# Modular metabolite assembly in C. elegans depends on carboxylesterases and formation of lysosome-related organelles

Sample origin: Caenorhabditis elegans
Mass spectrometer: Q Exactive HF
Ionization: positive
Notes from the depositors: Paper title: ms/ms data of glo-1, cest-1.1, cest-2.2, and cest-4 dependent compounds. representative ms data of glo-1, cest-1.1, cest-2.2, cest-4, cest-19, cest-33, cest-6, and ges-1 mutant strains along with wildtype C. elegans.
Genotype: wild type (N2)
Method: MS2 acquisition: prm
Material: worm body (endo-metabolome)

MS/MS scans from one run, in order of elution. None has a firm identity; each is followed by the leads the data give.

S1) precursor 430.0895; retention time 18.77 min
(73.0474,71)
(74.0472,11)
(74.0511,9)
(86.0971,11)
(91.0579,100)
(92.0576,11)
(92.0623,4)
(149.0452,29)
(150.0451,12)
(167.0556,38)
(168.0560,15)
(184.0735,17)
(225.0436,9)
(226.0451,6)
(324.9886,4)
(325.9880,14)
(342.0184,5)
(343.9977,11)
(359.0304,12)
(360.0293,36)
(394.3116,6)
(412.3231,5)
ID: Fragments with one fitting formula: 149.0452 C5H9O5+, 86.0971 C5H12N+.

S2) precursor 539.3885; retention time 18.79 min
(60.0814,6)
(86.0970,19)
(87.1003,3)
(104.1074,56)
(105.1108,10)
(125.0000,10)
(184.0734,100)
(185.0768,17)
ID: Fragments with one fitting formula: 104.1074 C5H14NO+, 86.0970 C5H12N+, 60.0814 C3H10N+. Commonly read as 104.1074 (choline), though other structures fit.

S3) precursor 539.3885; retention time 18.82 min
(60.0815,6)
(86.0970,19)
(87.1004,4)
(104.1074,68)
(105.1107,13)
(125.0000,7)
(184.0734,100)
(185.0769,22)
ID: Fragments with one fitting formula: 104.1074 C5H14NO+, 86.0970 C5H12N+, 60.0815 C3H10N+. Commonly read as 104.1074 (choline), though other structures fit.

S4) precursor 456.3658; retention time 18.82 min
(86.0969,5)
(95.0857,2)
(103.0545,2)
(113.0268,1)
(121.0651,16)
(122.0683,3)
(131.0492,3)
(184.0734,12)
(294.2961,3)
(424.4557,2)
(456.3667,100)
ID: Fragments with one fitting formula: 121.0651 C8H9O+, 103.0545 C8H7+, 95.0857 C7H11+, 86.0969 C5H12N+.

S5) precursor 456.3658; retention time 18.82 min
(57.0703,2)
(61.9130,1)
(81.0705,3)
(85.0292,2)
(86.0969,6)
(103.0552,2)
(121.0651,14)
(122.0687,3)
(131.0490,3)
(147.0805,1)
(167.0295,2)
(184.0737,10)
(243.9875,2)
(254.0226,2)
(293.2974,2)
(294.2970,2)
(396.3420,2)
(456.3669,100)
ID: Fragments with one fitting formula: 121.0651 C8H9O+, 86.0969 C5H12N+, 85.0292 C4H5O2+, 81.0705 C6H9+, 57.0703 C4H9+.

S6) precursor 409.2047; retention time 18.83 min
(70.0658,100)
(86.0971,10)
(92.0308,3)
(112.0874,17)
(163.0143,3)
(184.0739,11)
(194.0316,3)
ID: Tentative formulas, best first: C14H29N6O8+ (score 0.09, explains 89%). Fragments with one fitting formula: 112.0874 C5H10N3+, 86.0971 C5H12N+, 70.0658 C4H8N+. Commonly read as 70.0658 (proline immonium), though other structures fit.

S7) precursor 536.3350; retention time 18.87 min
(60.0815,6) = C3H10N+
(67.0548,9) = C5H7+
(69.0706,9) = C5H9+
(86.0970,32) = C5H12N+
(95.0862,10) = C7H11+
(104.1073,34) = C5H14NO+
(184.0734,100)
(246.2183,7)
(328.8422,7)
(460.5403,7)
ID: Tentatively the lipid LPC 18:2;O (C26H50NO8P, [M+H]+).

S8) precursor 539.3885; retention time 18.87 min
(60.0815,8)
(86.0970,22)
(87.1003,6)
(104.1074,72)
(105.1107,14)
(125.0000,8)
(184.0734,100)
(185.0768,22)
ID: Fragments with one fitting formula: 104.1074 C5H14NO+, 86.0970 C5H12N+, 60.0815 C3H10N+. Commonly read as 104.1074 (choline), though other structures fit.

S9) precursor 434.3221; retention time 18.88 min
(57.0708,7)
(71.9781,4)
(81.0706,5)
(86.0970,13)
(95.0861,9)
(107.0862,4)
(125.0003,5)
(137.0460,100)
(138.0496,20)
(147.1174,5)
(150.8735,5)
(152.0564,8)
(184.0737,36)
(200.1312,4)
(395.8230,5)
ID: Fragments with one fitting formula: 137.0460 C5H5N4O+, 95.0861 C7H11+, 86.0970 C5H12N+, 81.0706 C6H9+.

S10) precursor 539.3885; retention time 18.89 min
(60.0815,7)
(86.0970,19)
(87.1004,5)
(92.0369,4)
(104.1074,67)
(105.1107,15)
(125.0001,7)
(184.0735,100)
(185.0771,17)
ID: Fragments with one fitting formula: 104.1074 C5H14NO+, 86.0970 C5H12N+, 60.0815 C3H10N+. Commonly read as 104.1074 (choline), though other structures fit.

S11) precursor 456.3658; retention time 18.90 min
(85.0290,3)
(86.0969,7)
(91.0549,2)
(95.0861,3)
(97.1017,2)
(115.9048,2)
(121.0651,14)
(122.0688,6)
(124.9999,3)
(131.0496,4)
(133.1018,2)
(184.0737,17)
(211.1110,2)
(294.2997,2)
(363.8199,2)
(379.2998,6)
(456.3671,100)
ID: Fragments with one fitting formula: 133.1018 C10H13+, 121.0651 C8H9O+, 97.1017 C7H13+, 95.0861 C7H11+, 91.0549 C7H7+, 86.0969 C5H12N+, 85.0290 C4H5O2+.

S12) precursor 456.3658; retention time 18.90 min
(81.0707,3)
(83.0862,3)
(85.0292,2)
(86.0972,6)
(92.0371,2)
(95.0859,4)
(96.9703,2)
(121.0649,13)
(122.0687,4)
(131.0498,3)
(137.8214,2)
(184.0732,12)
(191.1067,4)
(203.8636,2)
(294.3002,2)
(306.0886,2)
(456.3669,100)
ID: Fragments with one fitting formula: 121.0649 C8H9O+, 95.0859 C7H11+, 86.0972 C5H12N+, 85.0292 C4H5O2+, 83.0862 C6H11+, 81.0707 C6H9+.

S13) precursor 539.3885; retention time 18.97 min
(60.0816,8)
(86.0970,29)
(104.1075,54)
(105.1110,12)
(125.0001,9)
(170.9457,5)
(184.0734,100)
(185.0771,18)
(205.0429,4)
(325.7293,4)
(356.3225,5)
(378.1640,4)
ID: Fragments with one fitting formula: 104.1075 C5H14NO+, 86.0970 C5H12N+. Commonly read as 104.1075 (choline), though other structures fit.

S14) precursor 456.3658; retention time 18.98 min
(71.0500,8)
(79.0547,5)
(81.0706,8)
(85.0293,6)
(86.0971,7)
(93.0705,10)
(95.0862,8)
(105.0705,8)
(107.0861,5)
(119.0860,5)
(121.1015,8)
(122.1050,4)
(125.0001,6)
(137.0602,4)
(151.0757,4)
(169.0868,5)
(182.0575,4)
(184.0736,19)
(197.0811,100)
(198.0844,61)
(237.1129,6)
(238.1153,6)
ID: Fragments with one fitting formula: 121.1015 C9H13+, 107.0861 C8H11+, 105.0705 C8H9+, 95.0862 C7H11+, 93.0705 C7H9+, 86.0971 C5H12N+, 85.0293 C4H5O2+, 81.0706 C6H9+.

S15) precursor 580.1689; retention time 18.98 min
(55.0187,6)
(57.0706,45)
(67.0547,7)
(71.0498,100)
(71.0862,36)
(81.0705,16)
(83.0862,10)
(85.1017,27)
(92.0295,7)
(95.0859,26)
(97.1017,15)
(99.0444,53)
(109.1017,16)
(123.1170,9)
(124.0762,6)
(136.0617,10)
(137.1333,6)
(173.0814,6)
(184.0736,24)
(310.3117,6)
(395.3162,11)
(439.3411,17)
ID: Tentative formulas, best first: C30H27N3NaO8+ (score 0.12, explains 85%). Fragments with one fitting formula: 173.0814 C8H13O4+, 137.1333 C10H17+, 124.0762 C7H10NO+, 123.1170 C9H15+, 109.1017 C8H13+, 99.0444 C5H7O2+, 97.1017 C7H13+, 95.0859 C7H11+, 85.1017 C6H13+, 83.0862 C6H11+, 81.0705 C6H9+, 71.0862 C5H11+, 71.0498 C4H7O+, 67.0547 C5H7+, 57.0706 C4H9+.

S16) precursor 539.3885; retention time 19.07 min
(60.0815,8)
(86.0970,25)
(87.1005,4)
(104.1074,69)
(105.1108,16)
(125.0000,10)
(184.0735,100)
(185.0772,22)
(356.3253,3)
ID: Fragments with one fitting formula: 104.1074 C5H14NO+, 86.0970 C5H12N+, 60.0815 C3H10N+. Commonly read as 104.1074 (choline), though other structures fit.

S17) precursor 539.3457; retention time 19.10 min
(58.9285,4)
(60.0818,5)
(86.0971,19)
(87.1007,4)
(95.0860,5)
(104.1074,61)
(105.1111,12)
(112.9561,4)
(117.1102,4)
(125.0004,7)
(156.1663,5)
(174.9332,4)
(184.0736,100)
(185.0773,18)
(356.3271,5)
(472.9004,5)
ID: Fragments with one fitting formula: 104.1074 C5H14NO+, 86.0971 C5H12N+. Commonly read as 104.1074 (choline), though other structures fit.

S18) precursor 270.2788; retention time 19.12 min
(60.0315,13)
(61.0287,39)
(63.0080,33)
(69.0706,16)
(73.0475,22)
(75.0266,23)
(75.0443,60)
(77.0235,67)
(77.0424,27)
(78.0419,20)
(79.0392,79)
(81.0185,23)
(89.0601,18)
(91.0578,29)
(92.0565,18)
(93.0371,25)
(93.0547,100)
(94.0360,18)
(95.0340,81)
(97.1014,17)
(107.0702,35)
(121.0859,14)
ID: Best ion formula, uncertain: C17H36NO+. This spectrum alone may not be enough to confirm it. Some main peaks are unassigned, so the spectrum may be mixed.

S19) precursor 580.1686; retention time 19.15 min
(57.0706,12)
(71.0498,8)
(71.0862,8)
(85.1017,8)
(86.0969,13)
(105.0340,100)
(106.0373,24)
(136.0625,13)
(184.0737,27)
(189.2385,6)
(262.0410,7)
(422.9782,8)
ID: Fragments with one fitting formula: 136.0625 C5H6N5+, 86.0969 C5H12N+, 85.1017 C6H13+, 71.0862 C5H11+, 71.0498 C4H7O+, 57.0706 C4H9+.

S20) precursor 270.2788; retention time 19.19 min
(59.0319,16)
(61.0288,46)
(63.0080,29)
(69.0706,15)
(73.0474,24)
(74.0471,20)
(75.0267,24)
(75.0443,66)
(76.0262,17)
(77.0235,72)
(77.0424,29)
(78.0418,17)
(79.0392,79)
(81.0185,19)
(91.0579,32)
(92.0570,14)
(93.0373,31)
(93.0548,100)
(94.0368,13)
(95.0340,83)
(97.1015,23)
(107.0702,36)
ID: Best ion formula, uncertain: C17H36NO+. A better scan would help confirm this. Some main peaks are unassigned, so the spectrum may be mixed.

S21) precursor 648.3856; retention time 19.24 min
(57.0708,9) = C4H9+
(69.0704,7) = C5H9+
(72.0660,7)
(81.0706,12) = C6H9+
(85.1017,7) = C6H13+
(86.0971,15) = C5H12N+
(95.0863,15) = C7H11+
(98.0686,7)
(121.0646,6) = C8H9O+
(139.0748,6) = C8H11O2+
(184.0735,100)
(366.1106,7)
(408.9748,6)
ID: Best ion formula, uncertain: C32H59NO10P+. Class: Glycerophospholipids. A better scan would help confirm this.

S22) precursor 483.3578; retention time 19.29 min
(57.0343,17) = C3H5O+
(57.0707,38) = C4H9+
(58.0739,11)
(62.0608,100) = C2H8NO+
(69.0705,8) = C5H9+
(71.0862,43) = C5H11+
(72.0896,8)
(75.0447,76) = C3H7O2+
(76.0480,11)
(81.0705,6) = C6H9+
(83.0861,6) = C6H11+
(85.0290,13) = C4H5O2+
(85.1018,25) = C6H13+
(86.1054,7)
(92.0371,5)
(97.1017,7) = C7H13+
(98.9847,55)
(124.0162,7)
(142.0267,7)
(155.0104,11)
(173.0214,9)
(184.0734,15)
ID: Best ion formula, uncertain: C30H47N2O3+.
